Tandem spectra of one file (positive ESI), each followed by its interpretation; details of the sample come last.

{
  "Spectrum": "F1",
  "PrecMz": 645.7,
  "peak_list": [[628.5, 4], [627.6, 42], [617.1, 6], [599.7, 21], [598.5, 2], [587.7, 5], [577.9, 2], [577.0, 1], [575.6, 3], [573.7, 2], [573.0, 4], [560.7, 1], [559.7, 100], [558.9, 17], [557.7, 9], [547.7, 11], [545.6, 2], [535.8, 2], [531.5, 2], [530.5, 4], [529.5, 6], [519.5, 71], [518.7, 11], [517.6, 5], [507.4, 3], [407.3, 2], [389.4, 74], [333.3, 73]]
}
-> Likely inorganic or metal-containing ion. Retention time: 33.5 min.

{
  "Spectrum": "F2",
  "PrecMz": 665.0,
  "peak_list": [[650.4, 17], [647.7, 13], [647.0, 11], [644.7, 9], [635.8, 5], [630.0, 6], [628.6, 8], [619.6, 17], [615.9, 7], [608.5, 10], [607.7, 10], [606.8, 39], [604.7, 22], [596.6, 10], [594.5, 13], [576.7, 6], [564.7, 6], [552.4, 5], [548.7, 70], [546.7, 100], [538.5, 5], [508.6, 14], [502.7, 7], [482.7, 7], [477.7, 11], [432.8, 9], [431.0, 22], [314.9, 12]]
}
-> Likely inorganic or metal-containing ion. Retention time: 33.5 min.

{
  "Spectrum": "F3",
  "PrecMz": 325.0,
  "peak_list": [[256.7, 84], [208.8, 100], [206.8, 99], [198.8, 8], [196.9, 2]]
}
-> Likely inorganic or metal-containing ion. Retention time: 33.6 min.

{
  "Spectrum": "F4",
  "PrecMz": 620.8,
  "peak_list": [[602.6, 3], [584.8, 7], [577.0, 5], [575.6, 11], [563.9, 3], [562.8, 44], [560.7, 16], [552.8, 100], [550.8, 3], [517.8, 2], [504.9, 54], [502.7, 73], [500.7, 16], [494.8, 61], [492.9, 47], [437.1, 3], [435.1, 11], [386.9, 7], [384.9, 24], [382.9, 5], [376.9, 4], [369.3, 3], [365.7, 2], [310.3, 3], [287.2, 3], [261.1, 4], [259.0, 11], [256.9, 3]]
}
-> Likely inorganic or metal-containing ion. Retention time: 33.6 min.

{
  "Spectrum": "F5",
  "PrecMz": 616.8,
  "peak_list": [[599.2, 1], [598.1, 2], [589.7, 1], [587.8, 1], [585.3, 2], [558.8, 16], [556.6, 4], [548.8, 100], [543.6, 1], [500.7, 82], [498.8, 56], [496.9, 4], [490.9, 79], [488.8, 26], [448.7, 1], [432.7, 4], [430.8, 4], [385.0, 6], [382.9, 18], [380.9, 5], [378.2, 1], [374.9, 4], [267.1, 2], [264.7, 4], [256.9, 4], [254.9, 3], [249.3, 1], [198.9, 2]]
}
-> Likely inorganic or metal-containing ion. Retention time: 33.8 min.

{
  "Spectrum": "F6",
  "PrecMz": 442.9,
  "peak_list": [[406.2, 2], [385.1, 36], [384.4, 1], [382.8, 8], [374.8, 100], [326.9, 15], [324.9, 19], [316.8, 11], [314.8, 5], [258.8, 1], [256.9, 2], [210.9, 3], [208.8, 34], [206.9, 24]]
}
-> Likely inorganic or metal-containing ion. Retention time: 33.8 min.

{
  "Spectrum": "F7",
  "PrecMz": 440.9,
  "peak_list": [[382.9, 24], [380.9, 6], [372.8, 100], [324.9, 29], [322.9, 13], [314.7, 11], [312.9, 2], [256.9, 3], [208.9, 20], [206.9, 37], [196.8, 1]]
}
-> Likely inorganic or metal-containing ion. Retention time: 33.8 min.

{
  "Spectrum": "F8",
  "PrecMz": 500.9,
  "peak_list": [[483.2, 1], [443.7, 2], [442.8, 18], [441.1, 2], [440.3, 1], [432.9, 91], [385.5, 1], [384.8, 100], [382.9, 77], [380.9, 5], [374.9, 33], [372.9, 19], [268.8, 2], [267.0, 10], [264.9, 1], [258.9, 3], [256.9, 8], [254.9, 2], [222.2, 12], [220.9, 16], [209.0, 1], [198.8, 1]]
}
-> Likely inorganic or metal-containing ion. Retention time: 33.8 min.

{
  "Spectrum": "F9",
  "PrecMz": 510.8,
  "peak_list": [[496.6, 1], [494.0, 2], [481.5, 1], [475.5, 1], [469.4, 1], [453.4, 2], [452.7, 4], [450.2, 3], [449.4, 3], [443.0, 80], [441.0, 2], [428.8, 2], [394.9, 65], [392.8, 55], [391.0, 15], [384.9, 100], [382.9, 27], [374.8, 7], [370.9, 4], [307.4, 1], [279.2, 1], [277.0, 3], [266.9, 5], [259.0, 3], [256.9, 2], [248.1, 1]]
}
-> Likely inorganic or metal-containing ion. Retention time: 33.9 min.

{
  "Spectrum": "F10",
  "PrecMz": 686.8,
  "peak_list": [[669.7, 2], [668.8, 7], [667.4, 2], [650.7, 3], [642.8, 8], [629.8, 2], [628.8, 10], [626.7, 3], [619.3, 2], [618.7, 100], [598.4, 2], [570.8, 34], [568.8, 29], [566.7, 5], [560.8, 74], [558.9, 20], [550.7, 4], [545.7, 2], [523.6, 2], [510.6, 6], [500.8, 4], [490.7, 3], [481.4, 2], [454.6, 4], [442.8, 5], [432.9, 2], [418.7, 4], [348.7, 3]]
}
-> Likely inorganic or metal-containing ion. Retention time: 33.9 min.

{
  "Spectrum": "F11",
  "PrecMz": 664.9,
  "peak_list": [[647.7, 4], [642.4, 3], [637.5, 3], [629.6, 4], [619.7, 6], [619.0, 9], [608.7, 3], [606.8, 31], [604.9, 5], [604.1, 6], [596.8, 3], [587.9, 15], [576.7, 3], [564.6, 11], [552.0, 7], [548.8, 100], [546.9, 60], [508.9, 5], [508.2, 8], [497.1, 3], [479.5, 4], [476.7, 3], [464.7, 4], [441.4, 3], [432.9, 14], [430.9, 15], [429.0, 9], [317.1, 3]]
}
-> Likely inorganic or metal-containing ion. Retention time: 34.1 min.

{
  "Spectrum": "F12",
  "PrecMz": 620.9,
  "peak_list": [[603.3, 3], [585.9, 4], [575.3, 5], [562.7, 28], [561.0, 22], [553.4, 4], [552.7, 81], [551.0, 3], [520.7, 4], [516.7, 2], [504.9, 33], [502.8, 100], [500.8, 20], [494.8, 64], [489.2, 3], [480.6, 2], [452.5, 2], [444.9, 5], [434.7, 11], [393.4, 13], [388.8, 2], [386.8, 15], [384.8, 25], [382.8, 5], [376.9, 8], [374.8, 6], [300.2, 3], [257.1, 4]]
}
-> Likely inorganic or metal-containing ion. Retention time: 34.1 min.

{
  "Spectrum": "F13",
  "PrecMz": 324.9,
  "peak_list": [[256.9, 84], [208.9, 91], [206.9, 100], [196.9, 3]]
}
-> Likely inorganic or metal-containing ion. Retention time: 34.1 min.

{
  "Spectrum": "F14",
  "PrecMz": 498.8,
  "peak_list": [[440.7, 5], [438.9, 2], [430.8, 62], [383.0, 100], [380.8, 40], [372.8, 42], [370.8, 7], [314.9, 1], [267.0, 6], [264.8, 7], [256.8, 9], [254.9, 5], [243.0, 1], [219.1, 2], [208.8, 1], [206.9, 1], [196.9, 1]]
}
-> Likely inorganic or metal-containing ion. Retention time: 34.2 min.

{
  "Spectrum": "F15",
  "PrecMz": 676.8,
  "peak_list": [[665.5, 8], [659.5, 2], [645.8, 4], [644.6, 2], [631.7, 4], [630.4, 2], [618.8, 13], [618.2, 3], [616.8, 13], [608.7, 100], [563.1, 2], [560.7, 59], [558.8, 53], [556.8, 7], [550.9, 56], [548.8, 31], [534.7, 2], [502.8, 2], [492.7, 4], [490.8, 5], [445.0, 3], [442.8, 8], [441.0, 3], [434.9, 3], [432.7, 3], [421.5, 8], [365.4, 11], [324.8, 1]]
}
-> Likely inorganic or metal-containing ion. Retention time: 34.3 min.

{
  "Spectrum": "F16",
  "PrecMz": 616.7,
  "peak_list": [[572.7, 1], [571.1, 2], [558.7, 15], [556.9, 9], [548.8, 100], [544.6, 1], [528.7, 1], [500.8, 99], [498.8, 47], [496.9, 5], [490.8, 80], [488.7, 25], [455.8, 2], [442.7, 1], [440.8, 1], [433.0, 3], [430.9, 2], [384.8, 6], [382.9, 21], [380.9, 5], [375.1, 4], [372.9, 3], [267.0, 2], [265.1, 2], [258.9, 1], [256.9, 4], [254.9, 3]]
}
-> Likely inorganic or metal-containing ion. Retention time: 34.3 min.

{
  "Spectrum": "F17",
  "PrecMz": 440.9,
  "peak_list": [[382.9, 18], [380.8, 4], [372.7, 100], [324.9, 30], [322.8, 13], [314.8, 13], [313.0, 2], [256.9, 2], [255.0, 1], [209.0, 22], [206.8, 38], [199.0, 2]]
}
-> Likely inorganic or metal-containing ion. Retention time: 34.3 min.

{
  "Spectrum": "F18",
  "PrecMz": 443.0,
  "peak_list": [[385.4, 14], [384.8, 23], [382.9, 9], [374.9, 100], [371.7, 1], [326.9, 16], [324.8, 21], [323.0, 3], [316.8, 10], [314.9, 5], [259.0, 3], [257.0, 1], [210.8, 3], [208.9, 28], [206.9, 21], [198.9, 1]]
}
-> Likely inorganic or metal-containing ion. Retention time: 34.4 min.

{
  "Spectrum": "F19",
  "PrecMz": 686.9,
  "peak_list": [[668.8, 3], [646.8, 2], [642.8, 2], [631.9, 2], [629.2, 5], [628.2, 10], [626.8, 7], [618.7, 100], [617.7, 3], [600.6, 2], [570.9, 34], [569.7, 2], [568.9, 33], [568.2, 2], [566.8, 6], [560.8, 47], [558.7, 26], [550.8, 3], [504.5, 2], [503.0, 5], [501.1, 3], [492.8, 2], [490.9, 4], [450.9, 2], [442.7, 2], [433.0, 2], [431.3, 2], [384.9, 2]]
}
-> Likely inorganic or metal-containing ion. Retention time: 34.4 min.

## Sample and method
Organism or sample type: Actaea racemosa
Instrument: LTQ XL
Preparation in this study: Plant material and supplements extracted; some extracts fractionated by water-methanol steps; analysed by LC-MS/MS on an LTQ XL.
Sample metadata: material: seed extract
Dataset: Analysis of botanicals and botanical supplements by LC-MS/MS-based molecular networking: approaches for annotating plant metabolites and authentication
Repository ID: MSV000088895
